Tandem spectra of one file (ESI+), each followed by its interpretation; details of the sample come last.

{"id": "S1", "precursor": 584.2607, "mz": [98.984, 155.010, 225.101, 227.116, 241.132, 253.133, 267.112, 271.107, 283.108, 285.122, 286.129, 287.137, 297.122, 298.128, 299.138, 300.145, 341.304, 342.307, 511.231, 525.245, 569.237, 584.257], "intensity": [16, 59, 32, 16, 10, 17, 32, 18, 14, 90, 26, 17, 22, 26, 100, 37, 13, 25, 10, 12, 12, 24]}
Not annotated. It comes off at 12.3 min.

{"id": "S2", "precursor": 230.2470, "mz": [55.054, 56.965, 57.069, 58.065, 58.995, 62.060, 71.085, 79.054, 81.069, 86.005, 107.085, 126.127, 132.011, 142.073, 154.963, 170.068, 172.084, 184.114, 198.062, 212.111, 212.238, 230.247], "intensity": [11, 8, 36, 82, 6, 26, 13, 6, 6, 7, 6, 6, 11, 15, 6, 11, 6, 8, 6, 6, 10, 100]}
Likely formula C14H31NO ([M+H]+, ion C14H32NO+). (p = 0.90). It comes off at 12.4 min.
Candidates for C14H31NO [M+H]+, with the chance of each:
  12-(dimethylamino)dodecan-6-ol, CCCCCC(O)CCCCCCN(C)C (0.08)
  1-(undecylamino)propan-2-ol, CCCCCCCCCCCNCC(C)O (0.07)
  something else (0.85)
Annotated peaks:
  55.054 C4H7+
  57.069 C4H9+
  58.065 C3H8N+
  62.060 C2H8NO+
  71.085 C5H11+
  81.069 C6H9+
  126.127 C8H16N+
  230.247 precursor

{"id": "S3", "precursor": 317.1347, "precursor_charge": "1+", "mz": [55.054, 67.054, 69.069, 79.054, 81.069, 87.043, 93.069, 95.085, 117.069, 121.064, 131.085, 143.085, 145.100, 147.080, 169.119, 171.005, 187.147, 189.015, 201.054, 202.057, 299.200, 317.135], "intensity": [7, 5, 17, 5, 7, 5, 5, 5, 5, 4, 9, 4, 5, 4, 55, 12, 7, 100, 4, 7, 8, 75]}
[M+Na]+ of C16H22O5; a weak lead is Mono(2-ethyl-5-hydroxyhexyl)phthalate, CCC(CCC(C)O)COC(=O)c1ccccc1C(=O)O or something close to it. Likely class: Benzene and substituted derivatives. (p = 0.51). It comes off at 12.5 min.
Candidates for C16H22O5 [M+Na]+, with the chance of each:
  Mono(2-ethyl-5-hydroxyhexyl)phthalate, CCC(CCC(C)O)COC(=O)c1ccccc1C(=O)O (0.22)
  something else (0.78)
Annotated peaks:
  55.054 C4H7+
  67.054 C5H7+
  69.069 C5H9+
  79.054 C6H7+
  81.069 C6H9+
  87.043 C4H7O2+
  93.069 C7H9+
  95.085 C7H11+
  117.069 C9H9+
  121.064 C8H9O+
  131.085 C10H11+
  143.085 C11H11+
  145.100 C11H13+
  147.080 C10H11O+
  169.119 C8H18NaO2+
  187.147 C14H19+
  189.015 C8H6NaO4+
  317.135 precursor

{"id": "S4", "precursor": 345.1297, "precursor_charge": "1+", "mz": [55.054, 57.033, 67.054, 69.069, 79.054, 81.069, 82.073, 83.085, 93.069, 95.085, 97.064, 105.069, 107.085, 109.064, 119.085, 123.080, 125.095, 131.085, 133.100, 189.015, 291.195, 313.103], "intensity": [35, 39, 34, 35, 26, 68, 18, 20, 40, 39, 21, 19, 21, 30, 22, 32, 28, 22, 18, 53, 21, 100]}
Tentative composition C17H22NaO6+. (p = 0.80). It comes off at 12.5 min.
Annotated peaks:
  55.054 C4H7+
  57.033 C3H5O+
  67.054 C5H7+
  69.069 C5H9+
  79.054 C6H7+
  81.069 C6H9+
  83.085 C6H11+
  93.069 C7H9+
  95.085 C7H11+
  97.064 C6H9O+
  105.069 C8H9+
  107.085 C8H11+
  109.064 C7H9O+
  119.085 C9H11+
  123.080 C8H11O+
  125.095 C8H13O+
  131.085 C10H11+
  133.100 C10H13+
  189.015 C8H6NaO4+
  313.103 C16H18NaO5+

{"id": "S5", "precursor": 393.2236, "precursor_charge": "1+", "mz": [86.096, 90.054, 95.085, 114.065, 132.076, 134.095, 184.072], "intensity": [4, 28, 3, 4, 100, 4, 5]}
Tentative composition C20H34NaO6+. Another ion of the same compound would help confirm this. Much of the strong signal is not assigned to this ion. It comes off at 12.5 min.

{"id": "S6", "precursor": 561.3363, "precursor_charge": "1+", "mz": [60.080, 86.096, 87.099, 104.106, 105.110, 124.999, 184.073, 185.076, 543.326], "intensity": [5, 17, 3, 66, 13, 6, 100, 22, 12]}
Tentatively the lipid PC 20:3 (C28H50NO8P, [M+H]+). What was isolated is the M+1 isotope of that ion. (p = 0.64). It comes off at 12.7 min.

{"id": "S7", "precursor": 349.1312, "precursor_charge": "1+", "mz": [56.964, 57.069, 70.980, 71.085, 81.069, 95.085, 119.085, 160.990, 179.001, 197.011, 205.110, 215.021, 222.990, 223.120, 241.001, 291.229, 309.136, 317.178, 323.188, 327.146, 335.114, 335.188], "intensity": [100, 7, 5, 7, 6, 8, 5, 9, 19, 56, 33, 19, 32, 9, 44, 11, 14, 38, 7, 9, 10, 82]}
By mass alone: 119.085 C9H11+, 95.085 C7H11+, 81.069 C6H9+, 71.085 C5H11+, 57.069 C4H9+. It comes off at 12.8 min.

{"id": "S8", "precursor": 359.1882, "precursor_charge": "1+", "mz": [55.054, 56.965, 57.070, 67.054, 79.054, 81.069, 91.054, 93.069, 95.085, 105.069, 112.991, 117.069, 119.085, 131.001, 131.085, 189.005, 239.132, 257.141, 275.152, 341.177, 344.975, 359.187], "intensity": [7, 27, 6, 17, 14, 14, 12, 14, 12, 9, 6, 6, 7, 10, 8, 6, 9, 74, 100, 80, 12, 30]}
Precursor loses H2O to 341.177. By mass alone: 131.085 C10H11+, 119.085 C9H11+, 117.069 C9H9+, 105.069 C8H9+, 95.085 C7H11+, 93.069 C7H9+, 91.054 C7H7+, 81.069 C6H9+, 79.054 C6H7+, 67.054 C5H7+, 57.070 C4H9+, 55.054 C4H7+. Formula candidates: C19H27N4OS+ (83% of fragment height). It comes off at 12.9 min.

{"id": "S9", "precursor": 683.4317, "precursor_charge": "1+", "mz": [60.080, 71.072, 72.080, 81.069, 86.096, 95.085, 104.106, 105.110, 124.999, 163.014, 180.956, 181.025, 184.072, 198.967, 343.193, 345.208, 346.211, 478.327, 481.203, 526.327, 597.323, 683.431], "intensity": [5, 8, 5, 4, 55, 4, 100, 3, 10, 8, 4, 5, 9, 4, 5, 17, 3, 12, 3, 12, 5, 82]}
By mass alone: 104.106 C5H14NO+, 86.096 C5H12N+, 60.080 C3H10N+. Commonly read as 104.106 (choline), though other structures fit. It comes off at 13.2 min.

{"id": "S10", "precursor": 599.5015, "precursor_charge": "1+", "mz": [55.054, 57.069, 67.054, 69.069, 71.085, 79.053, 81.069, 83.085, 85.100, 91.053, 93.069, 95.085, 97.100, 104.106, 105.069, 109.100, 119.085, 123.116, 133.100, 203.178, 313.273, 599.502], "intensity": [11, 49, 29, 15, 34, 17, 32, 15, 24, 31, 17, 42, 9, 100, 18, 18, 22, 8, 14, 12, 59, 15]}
Tentative composition C39H67O4+. (p = 0.54). It comes off at 13.2 min.
Annotated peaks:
  55.054 C4H7+
  57.069 C4H9+
  67.054 C5H7+
  69.069 C5H9+
  71.085 C5H11+
  79.053 C6H7+
  81.069 C6H9+
  83.085 C6H11+
  85.100 C6H13+
  91.053 C7H7+
  93.069 C7H9+
  95.085 C7H11+
  97.100 C7H13+
  105.069 C8H9+
  109.100 C8H13+
  119.085 C9H11+
  123.116 C9H15+
  133.100 C10H13+
  203.178 C15H23+
  599.502 precursor

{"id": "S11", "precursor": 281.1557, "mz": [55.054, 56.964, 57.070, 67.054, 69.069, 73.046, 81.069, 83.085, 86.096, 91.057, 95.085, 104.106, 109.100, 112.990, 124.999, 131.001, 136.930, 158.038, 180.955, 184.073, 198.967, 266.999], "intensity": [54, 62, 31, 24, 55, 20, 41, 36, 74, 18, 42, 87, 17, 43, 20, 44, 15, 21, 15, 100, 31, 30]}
By mass alone: 109.100 C8H13+, 104.106 C5H14NO+, 95.085 C7H11+, 83.085 C6H11+, 81.069 C6H9+, 69.069 C5H9+, 67.054 C5H7+, 57.070 C4H9+, 55.054 C4H7+. Commonly read as 104.106 (choline), though other structures fit. It comes off at 13.4 min.

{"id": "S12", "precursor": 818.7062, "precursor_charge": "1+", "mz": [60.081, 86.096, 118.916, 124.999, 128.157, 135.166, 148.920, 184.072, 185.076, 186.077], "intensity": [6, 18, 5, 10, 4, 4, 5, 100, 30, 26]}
By mass alone: 86.096 C5H12N+, 60.081 C3H10N+. It comes off at 13.4 min.

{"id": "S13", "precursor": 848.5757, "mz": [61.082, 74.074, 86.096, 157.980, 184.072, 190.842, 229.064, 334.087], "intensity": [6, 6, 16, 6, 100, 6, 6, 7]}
Likely the lipid PC 40:7;O (C48H82NO9P, [M+H]+). (p = 0.80). It comes off at 13.4 min.
Annotated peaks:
  86.096 C5H12N+
  184.072 C5H15NO4P+
  229.064 C17H9O+

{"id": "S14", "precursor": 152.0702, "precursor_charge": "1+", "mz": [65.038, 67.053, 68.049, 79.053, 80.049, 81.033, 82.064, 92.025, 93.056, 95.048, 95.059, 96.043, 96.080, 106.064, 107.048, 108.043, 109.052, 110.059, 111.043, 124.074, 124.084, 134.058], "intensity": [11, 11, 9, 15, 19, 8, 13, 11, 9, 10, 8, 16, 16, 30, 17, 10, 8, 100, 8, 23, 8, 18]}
Precursor loses H2O to 134.058, CO to 124.074, C2H2O to 110.059, CH2O2 to 106.064. By mass alone: 111.043 C6H7O2+, 96.080 C6H10N+, 96.043 C5H6NO+, 82.064 C5H8N+, 81.033 C5H5O+, 80.049 C5H6N+, 79.053 C6H7+, 68.049 C4H6N+, 67.053 C5H7+, 65.038 C5H5+. It comes off at 13.4 min.

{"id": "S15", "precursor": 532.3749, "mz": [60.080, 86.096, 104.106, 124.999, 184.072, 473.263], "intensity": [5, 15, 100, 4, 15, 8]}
Tentatively the lipid LPC O-20:3 (C28H54NO6P, [M+H]+). (p = 0.80). It comes off at 13.5 min.
Annotated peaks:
  60.080 C3H10N+
  86.096 C5H12N+
  104.106 C5H14NO+
  124.999 C2H6O4P+
  184.072 C5H15NO4P+

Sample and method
Source: Homo sapiens
MS platform: Orbitrap Fusion Lumos
Preparation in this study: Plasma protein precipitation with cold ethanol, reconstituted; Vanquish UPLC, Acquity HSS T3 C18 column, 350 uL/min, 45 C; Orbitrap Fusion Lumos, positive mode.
Run details: extract: cold ethanol protein precipitation; method: C18 HSS T3, positive mode; material: plasma (NIST RM 8231 suite); group: suite 3 material C
Title: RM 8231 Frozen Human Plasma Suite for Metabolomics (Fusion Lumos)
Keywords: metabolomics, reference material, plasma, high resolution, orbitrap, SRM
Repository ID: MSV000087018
